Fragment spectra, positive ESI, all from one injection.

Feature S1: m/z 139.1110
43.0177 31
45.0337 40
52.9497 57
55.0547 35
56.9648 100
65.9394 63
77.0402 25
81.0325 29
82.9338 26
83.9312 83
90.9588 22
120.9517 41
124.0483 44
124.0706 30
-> Fragments with one fitting formula: 55.0547 C4H7+, 45.0337 C2H5O+, 43.0177 C2H3O+. Formula: undetermined. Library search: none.

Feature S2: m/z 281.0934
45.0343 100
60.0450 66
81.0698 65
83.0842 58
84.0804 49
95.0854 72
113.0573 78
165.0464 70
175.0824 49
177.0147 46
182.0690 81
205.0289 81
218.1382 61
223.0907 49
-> Fragments with one fitting formula: 95.0854 C7H11+, 84.0804 C5H10N+, 81.0698 C6H9+, 60.0450 C2H6NO+, 45.0343 C2H5O+. Formula: undetermined. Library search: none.

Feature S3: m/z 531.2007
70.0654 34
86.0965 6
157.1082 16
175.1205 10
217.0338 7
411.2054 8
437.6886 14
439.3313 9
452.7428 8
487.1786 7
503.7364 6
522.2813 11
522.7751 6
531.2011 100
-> Fragments with one fitting formula: 86.0965 C5H12N+, 70.0654 C4H8N+. Formula: undetermined. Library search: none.

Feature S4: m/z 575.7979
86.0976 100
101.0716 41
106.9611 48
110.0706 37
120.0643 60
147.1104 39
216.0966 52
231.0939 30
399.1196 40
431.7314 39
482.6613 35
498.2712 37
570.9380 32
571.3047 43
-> Fragments with one fitting formula: 120.0643 C4H10NO3+, 110.0706 C5H8N3+, 101.0716 C4H9N2O+. Formula: undetermined. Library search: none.

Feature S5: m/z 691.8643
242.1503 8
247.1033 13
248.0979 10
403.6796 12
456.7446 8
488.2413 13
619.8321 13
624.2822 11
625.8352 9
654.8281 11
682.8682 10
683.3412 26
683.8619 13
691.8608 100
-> Formula: undetermined. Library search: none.

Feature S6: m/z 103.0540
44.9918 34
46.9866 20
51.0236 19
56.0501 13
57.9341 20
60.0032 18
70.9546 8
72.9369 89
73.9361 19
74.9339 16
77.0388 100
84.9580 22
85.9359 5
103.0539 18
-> Tentative composition C8H7+. This spectrum alone may not be enough to confirm it. Much of the strong signal is not assigned to this ion.

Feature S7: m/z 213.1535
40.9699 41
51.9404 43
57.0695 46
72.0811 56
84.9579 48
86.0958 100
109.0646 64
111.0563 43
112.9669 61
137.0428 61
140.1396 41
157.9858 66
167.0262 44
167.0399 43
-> Formula: undetermined. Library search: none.

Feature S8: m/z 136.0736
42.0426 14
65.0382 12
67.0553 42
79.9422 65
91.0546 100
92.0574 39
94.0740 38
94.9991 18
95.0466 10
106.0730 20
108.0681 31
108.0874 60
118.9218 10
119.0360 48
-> Fragments with one fitting formula: 67.0553 C5H7+, 65.0382 C5H5+. Formula: undetermined. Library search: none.

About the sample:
Organism: Homo sapiens
Acquired on: 6545 Q-TOF LC/MS
Study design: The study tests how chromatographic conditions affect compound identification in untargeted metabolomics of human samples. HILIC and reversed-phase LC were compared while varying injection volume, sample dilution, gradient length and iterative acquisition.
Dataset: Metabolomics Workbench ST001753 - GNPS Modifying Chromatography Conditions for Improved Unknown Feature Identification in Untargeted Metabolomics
Keywords: GNPS
MassIVE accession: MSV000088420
